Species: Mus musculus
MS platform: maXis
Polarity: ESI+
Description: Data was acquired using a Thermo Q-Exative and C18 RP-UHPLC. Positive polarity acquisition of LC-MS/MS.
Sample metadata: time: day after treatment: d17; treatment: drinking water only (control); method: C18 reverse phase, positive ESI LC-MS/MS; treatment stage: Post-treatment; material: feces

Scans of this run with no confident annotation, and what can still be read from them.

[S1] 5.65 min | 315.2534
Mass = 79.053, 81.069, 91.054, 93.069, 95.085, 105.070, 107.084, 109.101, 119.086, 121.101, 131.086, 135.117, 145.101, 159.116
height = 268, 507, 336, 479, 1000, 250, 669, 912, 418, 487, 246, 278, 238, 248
label = -, -, C7H7+, C7H9+, C7H11+, C8H9+, -, C8H13+, C9H11+, C9H13+, C10H11+, C10H15+, C11H13+, -
Result: The ion is C18H35O4+. A better scan would help confirm this.

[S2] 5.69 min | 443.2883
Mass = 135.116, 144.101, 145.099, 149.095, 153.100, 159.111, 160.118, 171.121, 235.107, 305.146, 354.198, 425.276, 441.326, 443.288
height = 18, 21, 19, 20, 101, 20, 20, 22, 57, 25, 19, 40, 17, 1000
label = C10H15+, C7H14NO2+, -, C10H13O+, C6H14N2NaO+, -, -, -, C12H15N2O3+, C14H22N2NaO4+, -, C24H38N2NaO3+ (loss of H2O), -, C24H40N2NaO4+ (precursor)
Result: Best ion formula, uncertain: C24H40N2NaO4+. A better scan would help confirm this.

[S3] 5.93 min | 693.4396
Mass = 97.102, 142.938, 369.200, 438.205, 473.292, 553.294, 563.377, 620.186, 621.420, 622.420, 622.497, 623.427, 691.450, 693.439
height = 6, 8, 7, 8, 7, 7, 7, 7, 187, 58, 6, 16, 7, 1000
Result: Best ion formula, uncertain: C33H66NaO13+. Another ion of the same compound would help confirm this.

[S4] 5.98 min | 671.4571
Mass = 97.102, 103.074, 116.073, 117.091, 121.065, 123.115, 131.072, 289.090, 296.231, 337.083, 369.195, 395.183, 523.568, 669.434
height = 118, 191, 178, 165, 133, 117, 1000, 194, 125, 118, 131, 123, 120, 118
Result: Best ion formula, uncertain: C33H67O13+. A better scan would help confirm this. Some main peaks are unassigned, so the spectrum may be mixed.

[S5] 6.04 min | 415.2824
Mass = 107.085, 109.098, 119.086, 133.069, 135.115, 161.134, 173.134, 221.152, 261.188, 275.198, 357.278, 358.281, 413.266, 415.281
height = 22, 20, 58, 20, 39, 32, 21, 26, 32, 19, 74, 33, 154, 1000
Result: The ion is C24H40NaO4+.

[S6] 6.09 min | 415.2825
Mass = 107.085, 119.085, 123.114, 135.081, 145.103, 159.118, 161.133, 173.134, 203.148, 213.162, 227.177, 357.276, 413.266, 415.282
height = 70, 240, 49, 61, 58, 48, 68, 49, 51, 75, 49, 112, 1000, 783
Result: The ion is C24H40NaO4+.

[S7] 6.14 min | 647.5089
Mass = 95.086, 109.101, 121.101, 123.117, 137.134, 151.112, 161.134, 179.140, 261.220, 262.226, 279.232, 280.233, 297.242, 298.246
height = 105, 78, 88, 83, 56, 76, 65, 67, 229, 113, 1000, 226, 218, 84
label = C7H11+, C8H13+, C9H13+, C9H15+, -, C10H15O+, -, -, C18H29O+, -, C18H31O2+, -, C18H33O3+, -
Result: Best ion formula, uncertain: C36H71O9+.

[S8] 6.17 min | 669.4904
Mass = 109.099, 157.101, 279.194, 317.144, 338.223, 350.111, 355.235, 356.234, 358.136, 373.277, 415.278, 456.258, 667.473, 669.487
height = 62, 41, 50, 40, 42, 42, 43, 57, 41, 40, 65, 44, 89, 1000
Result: Best ion formula, uncertain: C36H70NaO9+. Another ion of the same compound would help confirm this.

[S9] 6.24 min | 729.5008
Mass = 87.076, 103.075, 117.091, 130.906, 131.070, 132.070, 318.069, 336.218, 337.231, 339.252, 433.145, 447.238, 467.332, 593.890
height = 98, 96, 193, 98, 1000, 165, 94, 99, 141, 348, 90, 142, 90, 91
label = -, C5H11O2+, C6H13O2+, -, C6H11O3+, -, -, -, -, C20H35O4+, -, -, -, -
Result: Best ion formula, uncertain: C36H73O14+. A better scan would help confirm this.
Possible structures for C36H72O14 [M+H]+ (probability): CC(O)COC(C)COC(C)COC(C)COC(C)COC(C)COC(C)COC(C)COC(C)COC(C)COC(C)COCCC(=O)O (0.15); not listed (0.85)

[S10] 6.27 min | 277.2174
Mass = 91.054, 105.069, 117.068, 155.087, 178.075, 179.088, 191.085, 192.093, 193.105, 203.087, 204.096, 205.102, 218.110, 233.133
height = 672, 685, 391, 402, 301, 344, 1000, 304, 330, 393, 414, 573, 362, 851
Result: The ion is C18H29O2+. A better scan would help confirm this. Some main peaks are unassigned, so the spectrum may be mixed.

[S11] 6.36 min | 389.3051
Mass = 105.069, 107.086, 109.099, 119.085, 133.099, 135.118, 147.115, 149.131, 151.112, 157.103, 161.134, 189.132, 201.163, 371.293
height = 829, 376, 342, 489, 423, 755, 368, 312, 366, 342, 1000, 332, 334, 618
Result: The ion is C25H41O3+. A better scan would help confirm this.

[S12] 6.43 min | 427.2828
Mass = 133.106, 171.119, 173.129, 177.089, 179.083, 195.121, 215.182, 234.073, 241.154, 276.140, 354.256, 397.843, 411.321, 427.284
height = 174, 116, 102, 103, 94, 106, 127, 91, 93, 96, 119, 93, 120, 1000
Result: The ion is C25H40NaO4+. Another ion of the same compound would help confirm this.

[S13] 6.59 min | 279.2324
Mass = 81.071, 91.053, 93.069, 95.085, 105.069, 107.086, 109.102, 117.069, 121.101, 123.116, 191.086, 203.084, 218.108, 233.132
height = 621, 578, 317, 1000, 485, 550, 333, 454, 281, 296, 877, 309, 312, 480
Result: The ion is C18H31O2+.

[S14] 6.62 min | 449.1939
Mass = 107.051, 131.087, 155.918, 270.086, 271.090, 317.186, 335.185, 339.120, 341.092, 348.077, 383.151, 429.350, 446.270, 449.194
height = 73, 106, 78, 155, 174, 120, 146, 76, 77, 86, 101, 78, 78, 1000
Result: The ion is C25H30NaO6+. Another ion of the same compound would help confirm this.

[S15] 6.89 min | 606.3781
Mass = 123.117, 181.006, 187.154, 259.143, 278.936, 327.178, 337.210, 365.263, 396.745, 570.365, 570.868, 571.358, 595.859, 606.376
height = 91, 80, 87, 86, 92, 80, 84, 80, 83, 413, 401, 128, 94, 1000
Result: By mass alone: 123.117 C9H15+.

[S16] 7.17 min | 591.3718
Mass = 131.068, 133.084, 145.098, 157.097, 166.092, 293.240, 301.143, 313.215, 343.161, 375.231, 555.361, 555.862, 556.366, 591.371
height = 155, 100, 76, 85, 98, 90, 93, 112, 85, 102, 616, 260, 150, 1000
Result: No confident match or formula.

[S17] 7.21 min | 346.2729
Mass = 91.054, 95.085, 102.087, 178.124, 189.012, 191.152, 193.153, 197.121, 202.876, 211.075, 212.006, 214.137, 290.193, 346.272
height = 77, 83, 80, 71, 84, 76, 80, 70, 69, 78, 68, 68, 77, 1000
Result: Best ion formula, uncertain: C20H37NNaO2+. A better scan would help confirm this.

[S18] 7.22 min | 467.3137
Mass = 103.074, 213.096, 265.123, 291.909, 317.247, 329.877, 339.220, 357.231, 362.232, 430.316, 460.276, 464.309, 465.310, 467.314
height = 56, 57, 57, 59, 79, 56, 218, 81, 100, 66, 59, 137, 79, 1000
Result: Not annotated.

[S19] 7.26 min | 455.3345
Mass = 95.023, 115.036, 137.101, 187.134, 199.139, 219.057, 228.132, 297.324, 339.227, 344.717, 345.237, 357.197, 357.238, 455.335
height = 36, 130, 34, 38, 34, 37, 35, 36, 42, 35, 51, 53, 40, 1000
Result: Best ion formula, uncertain: C24H48NaO6+. A better scan would help confirm this.

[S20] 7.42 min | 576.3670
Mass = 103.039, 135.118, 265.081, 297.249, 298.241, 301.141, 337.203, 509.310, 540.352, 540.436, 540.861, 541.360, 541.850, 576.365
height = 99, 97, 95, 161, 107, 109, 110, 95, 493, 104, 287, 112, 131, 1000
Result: By mass alone: 103.039 C4H7O3+.

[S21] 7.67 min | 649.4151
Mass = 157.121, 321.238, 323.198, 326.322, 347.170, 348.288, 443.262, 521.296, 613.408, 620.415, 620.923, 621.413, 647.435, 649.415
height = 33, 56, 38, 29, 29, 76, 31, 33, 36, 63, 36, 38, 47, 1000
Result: Unknown.

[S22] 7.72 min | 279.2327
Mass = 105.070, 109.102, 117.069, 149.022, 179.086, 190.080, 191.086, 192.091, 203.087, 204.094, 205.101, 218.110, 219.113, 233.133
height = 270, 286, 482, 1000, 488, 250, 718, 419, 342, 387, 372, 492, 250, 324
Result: The ion is C18H31O2+. A better scan would help confirm this. Some main peaks are unassigned, so the spectrum may be mixed.

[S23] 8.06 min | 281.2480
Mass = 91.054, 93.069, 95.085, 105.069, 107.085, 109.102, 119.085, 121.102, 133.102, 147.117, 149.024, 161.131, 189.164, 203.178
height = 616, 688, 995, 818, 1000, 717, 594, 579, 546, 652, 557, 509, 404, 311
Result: The ion is C18H33O2+. A better scan would help confirm this.

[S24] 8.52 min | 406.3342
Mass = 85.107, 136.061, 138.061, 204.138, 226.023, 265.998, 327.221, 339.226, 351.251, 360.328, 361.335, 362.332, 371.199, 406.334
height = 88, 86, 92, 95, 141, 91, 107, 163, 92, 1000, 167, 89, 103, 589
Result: Formula candidates: C22H48NO3S+ 0.09. Neutral losses: CH2O2 to 360.328.

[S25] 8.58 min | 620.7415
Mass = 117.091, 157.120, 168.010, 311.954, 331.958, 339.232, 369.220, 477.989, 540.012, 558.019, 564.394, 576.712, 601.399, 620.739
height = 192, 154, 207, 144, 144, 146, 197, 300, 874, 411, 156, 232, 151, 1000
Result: Unassigned.

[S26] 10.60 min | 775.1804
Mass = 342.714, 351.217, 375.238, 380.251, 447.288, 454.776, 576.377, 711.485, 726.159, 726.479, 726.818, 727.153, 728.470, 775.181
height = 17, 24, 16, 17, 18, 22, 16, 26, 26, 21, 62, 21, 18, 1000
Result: Unassigned.

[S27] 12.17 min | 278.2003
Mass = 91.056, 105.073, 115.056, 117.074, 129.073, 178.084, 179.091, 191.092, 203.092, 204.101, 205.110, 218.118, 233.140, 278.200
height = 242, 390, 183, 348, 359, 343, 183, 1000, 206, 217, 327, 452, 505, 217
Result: Not annotated.

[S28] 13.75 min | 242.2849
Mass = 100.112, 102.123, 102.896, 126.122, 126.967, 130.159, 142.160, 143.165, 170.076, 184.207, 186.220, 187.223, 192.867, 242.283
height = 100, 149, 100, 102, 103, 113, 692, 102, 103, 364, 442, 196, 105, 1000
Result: The ion is C16H36N+.
